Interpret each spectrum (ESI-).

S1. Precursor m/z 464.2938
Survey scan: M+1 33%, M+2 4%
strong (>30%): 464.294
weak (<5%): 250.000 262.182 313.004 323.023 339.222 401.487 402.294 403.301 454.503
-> No confident match or formula. RT = 24.1 min Energy setting: 15.

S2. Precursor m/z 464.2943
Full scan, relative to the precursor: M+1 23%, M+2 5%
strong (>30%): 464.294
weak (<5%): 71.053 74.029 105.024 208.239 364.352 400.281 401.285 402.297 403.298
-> Neutral losses: CH2O2 + H2O to 400.281. Candidate ion formulas, none certain: C25H42N3O3S-, score 0.17. RT = 24.4 min Energy setting: 15.

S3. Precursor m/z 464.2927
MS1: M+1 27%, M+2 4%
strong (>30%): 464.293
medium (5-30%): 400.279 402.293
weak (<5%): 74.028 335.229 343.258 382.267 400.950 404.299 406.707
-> Neutral losses: CH2O2 + H2O to 400.279. Candidate ion formulas, none certain: C25H42N3O3S-, score 0.09. RT = 23.9 min Energy setting: 15.

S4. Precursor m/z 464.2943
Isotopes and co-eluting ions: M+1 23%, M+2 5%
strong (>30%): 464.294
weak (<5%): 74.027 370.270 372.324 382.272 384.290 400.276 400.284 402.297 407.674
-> Neutral losses: CH2O2 + H2O to 400.276. Candidate ion formulas, none certain: C26H43NO4P-, score 0.13. RT = 24.4 min Energy setting: 15.

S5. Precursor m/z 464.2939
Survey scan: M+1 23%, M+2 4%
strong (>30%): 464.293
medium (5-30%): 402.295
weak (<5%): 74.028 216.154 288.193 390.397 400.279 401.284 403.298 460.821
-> Neutral losses: CH2O2 + H2O to 400.279. RT = 24.6 min Energy setting: 15.

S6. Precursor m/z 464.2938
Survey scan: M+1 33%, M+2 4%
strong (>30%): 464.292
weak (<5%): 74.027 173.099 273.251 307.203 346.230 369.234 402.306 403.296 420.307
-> Candidate ion formulas, none certain: C25H42N3O3S-, score 0.14. RT = 24.1 min Energy setting: 15.

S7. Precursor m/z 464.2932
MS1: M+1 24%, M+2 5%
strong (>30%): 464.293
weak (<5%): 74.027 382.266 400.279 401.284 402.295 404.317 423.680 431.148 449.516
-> Neutral losses: CH2O2 + H2O to 400.279. Candidate ion formulas, none certain: C26H43NO4P-, score 0.13. RT = 24.2 min Energy setting: 15.

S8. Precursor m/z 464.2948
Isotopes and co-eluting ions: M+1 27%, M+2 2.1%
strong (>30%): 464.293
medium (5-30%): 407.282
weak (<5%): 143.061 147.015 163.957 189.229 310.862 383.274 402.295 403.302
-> Unassigned. RT = 24.9 min Energy setting: 15.

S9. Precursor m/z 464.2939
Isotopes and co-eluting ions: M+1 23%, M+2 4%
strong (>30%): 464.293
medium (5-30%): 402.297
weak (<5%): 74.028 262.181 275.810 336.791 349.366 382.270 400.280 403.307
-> Neutral losses: CH2O2 + H2O to 400.280. Candidate ion formulas, none certain: C25H42N3O3S-, score 0.35. RT = 24.6 min Energy setting: 15.

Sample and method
Instrument: Waters SYNAPT G2-S
